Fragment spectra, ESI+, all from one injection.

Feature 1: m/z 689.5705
519.4393	12
520.4396	6
533.4531	14	C32H62NaO4+
534.4532	5
687.5558	6
689.5703	100	precursor
Result: Likely formula C41H78O6 ([M+Na]+, ion C41H78NaO6+). A better scan would help confirm this. Observed at 9.0 min.

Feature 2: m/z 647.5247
391.2802	23	C22H40NaO4+
477.3866	4
645.5843	8
647.5230	100	precursor
Result: Best ion formula, uncertain: C38H72NaO6+. Observed at 9.0 min.

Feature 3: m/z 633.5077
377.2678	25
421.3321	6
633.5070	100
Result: Best ion formula, uncertain: C37H70NaO6+. A better scan would help confirm this. Observed at 8.6 min.

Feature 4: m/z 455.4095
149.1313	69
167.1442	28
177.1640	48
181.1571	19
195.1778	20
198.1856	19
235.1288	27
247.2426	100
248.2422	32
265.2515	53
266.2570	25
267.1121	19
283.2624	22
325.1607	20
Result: [M+H]+ of C28H54O4; a weak lead is 3-hexadecanoyloxydodecanoic acid, CCCCCCCCCCCCCCCC(=O)OC(CCCCCCCCC)CC(=O)O or something close to it. Observed at 7.1 min.

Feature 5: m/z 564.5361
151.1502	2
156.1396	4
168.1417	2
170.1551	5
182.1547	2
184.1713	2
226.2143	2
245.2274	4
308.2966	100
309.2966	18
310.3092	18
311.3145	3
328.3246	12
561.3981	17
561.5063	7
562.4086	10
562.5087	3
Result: Ion formula C36H70NO3+; adduct and structure open. A better scan would help confirm this. Observed at 8.6 min.

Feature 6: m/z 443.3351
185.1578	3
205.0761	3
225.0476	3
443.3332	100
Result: Reads as siloxane background ion. A better scan would help confirm this. Observed at 7.2 min.

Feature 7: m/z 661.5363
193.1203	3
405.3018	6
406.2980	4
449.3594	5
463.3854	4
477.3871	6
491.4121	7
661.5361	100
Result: Best ion formula, uncertain: C39H74NaO6+. A better scan would help confirm this. Observed at 8.8 min.

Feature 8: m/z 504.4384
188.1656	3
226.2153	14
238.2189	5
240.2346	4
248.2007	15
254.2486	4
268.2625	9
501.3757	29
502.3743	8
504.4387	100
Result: Best ion formula, uncertain: C30H59NNaO3+. Another ion of the same compound would help confirm this. Observed at 7.2 min.

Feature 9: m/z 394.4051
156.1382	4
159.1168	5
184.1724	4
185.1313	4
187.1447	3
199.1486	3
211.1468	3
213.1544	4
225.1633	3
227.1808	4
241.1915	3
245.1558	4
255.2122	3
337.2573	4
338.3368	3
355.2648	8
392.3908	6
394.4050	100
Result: Ion formula C26H52NO+; adduct and structure open. A better scan would help confirm this. Observed at 7.0 min.

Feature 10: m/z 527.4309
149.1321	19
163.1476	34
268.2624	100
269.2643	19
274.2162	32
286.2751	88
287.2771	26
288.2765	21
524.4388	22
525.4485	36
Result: Ion formula C31H59O6+; adduct and structure open. A better scan would help confirm this. Some main peaks are unassigned, so the spectrum may be mixed. Observed at 7.2 min.

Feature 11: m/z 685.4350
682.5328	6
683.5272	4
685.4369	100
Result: Ion formula C42H63NaO4P+; adduct and structure open. Another ion of the same compound would help confirm this. Observed at 7.6 min.

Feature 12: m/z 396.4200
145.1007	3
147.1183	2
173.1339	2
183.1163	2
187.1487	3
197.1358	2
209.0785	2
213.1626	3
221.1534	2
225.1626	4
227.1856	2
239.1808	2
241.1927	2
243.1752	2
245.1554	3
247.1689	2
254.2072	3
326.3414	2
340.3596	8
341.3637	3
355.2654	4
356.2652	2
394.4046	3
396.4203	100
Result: Ion formula C26H54NO+; adduct and structure open. A better scan would help confirm this. Observed at 7.1 min.

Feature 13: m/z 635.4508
163.1491	1
213.1820	2
221.0371	2
223.2063	7	C15H27O+
224.2080	1
237.2202	7	C16H29O+
238.2233	1
251.1258	6	C12H20NaO4+
263.2389	1
265.1403	30	C13H22NaO4+
266.1469	5
283.2589	1
289.1023	1
324.2748	1
342.2869	1
379.2080	24	C19H32NaO6+
380.2076	5
381.2132	1
393.2971	10	C22H42NaO4+
435.3228	1
461.3634	1
507.3647	19	C28H52NaO6+
508.3770	4	C30H52O6+•
633.4535	12
635.4493	100	precursor
Result: Likely formula C35H64O8 ([M+Na]+, ion C35H64NaO8+). Observed at 7.1 min.

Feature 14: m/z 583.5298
149.1324	22	C11H17+
151.1485	3
153.1273	15	C10H17O+
154.1297	4
157.1217	6	C9H17O2+
163.1490	17
165.1632	3
167.1418	12
171.1365	6
177.1642	12	C13H21+
181.1591	9	C12H21O+
185.1533	4	C11H21O2+
191.1798	10	C14H23+
195.1732	10	C13H23O+
199.1706	3
209.1891	9	C14H25O+
213.1838	5	C13H25O2+
223.2055	3
227.2024	3
247.2424	52	C18H31+
248.2439	11
265.2531	100	C18H33O+
266.2561	18
282.2795	4
283.2632	24	C18H35O2+
284.2667	7
358.3126	3
529.4990	7	C36H65O2+ (loss of 3 H2O)
Result: [M+H]+ of C36H70O5; a weak lead is 12-(12-hydroxyoctadecanoyloxy)octadecanoic acid, CCCCCCC(O)CCCCCCCCCCC(=O)OC(CCCCCC)CCCCCCCCCCC(=O)O or something close to it. Observed at 7.0 min.
Ranked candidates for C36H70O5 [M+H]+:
12-(12-hydroxyoctadecanoyloxy)octadecanoic acid, CCCCCCC(O)CCCCCCCCCCC(=O)OC(CCCCCC)CCCCCCCCCCC(=O)O: 0.23
12-(7-hydroxyoctadecanoyloxy)octadecanoic acid, CCCCCCCCCCCC(O)CCCCCC(=O)OC(CCCCCC)CCCCCCCCCCC(=O)O: 0.08
2-(12-hydroxyoctadecanoyloxy)octadecanoic acid, CCCCCCCCCCCCCCCCC(OC(=O)CCCCCCCCCCC(O)CCCCCC)C(=O)O: 0.08
2-(18-hydroxyoctadecanoyloxy)octadecanoic acid, CCCCCCCCCCCCCCCCC(OC(=O)CCCCCCCCCCCCCCCCCO)C(=O)O: 0.04
none of these: 0.57

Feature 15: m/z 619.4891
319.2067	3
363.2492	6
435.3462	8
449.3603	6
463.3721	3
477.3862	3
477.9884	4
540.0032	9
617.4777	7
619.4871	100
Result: Best ion formula, uncertain: C36H68NaO6+. A better scan would help confirm this. Observed at 7.9 min.

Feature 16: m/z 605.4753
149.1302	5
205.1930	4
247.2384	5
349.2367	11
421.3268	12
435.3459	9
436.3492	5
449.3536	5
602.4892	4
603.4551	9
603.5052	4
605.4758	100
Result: Best ion formula, uncertain: C35H66NaO6+. A better scan would help confirm this. Observed at 7.6 min.

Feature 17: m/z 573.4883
249.1852	4	C16H25O2+
347.2915	9	C21H40NaO2+
531.4349	5
573.4867	100	precursor
Result: Best ion formula, uncertain: C35H66NaO4+. Another ion of the same compound would help confirm this. Observed at 8.6 min.

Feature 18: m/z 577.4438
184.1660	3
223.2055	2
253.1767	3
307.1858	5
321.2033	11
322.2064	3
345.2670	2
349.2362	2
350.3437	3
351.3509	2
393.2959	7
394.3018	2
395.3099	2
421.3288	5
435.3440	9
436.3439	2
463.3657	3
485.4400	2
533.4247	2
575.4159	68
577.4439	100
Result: Ion formula C33H62NaO6+; adduct and structure open. A better scan would help confirm this. Observed at 7.2 min.

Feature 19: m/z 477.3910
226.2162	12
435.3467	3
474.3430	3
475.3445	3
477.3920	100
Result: Best ion formula, uncertain: C28H54NaO4+. Another ion of the same compound would help confirm this. Observed at 7.5 min.

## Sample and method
Mass spectrometer: maXis
Run details: material: synthetic acyl ester mixture with fatty acid C16:0; run type: standard; method: LC-MS/MS, maXis Q-ToF, positive mode
Dataset: Synthetic mixtures of acyl esters
